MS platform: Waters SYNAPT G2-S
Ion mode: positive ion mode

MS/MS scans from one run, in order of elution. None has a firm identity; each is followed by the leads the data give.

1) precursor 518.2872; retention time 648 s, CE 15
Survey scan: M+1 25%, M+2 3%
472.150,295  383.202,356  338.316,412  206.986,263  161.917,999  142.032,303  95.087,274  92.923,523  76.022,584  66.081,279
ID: Formula: undetermined. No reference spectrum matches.

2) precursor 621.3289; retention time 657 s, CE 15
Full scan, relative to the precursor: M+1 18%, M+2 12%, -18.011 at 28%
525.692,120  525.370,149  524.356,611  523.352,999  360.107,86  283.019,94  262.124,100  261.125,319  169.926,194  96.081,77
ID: Precursor loses H3PO4 to 523.352. Tentatively CCCCCC=CCC=CCCCCCCCC(=O)SCCNC(=O)CCNC(=O)C(O)C(C)(C)COP(=O)(O)O or a related isomer (C29H53N2O8PS, [M+H]+). Likely class: Carboxylic acids and derivatives. This scan alone may not settle the call.
Structure candidates for C29H53N2O8PS [M+H]+, most likely first: CCCCCC=CCC=CCCCCCCCC(=O)SCCNC(=O)CCNC(=O)C(O)C(C)(C)COP(=O)(O)O, p=0.64; not listed, p=0.36

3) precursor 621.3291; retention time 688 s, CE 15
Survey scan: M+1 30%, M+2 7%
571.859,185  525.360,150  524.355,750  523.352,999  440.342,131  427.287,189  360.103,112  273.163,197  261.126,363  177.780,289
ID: Precursor loses H3PO4 to 523.352. Tentatively CCCCCC=CCC=CCCCCCCCC(=O)SCCNC(=O)CCNC(=O)C(O)C(C)(C)COP(=O)(O)O or a related isomer (C29H53N2O8PS, [M+H]+). Likely class: Carboxylic acids and derivatives. This scan alone may not settle the call.
Structure candidates for C29H53N2O8PS [M+H]+, most likely first: CCCCCC=CCC=CCCCCCCCC(=O)SCCNC(=O)CCNC(=O)C(O)C(C)(C)COP(=O)(O)O, p=0.64; not listed, p=0.36

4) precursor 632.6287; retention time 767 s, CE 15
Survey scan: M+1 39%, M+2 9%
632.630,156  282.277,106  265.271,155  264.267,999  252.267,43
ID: Probably Cer 42:1;O2, C42H83NO3, as [M+H-H2O]+.

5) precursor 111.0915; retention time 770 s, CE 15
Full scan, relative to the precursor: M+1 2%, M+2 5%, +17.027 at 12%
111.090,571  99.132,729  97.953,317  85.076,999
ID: Tentative composition C6H11N2+.

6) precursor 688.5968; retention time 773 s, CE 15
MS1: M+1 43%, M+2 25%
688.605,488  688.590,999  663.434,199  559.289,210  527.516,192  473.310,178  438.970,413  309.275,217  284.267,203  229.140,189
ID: Tentative composition C42H83KNO3+. This ion alone may not settle the call.

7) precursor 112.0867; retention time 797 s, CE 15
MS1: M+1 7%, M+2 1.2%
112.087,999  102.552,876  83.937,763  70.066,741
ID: Composition C5H10N3+; not identified further. This scan alone may not settle the call.

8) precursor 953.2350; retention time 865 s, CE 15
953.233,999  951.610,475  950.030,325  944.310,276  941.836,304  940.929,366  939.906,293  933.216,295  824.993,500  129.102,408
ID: Reads as multiply charged ion. This ion alone may not settle the call. The spectrum may be mixed.

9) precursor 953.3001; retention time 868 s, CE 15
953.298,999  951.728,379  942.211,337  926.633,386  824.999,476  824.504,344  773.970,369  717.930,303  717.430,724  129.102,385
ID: Reads as multiply charged ion. This ion alone may not settle the call. The spectrum may be mixed.

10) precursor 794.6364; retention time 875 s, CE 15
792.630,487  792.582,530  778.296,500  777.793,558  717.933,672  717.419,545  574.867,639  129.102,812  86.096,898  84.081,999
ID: Formula: undetermined. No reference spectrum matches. The spectrum may be mixed.

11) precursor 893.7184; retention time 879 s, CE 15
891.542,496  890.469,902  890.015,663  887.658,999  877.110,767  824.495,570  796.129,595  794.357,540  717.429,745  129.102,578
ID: Reads as multiply charged ion. This ion alone may not settle the call. The spectrum may be mixed.

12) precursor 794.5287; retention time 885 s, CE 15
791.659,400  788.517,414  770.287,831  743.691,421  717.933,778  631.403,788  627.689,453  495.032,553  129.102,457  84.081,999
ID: Reads as multiply charged ion. This ion alone may not settle the call. The spectrum may be mixed.
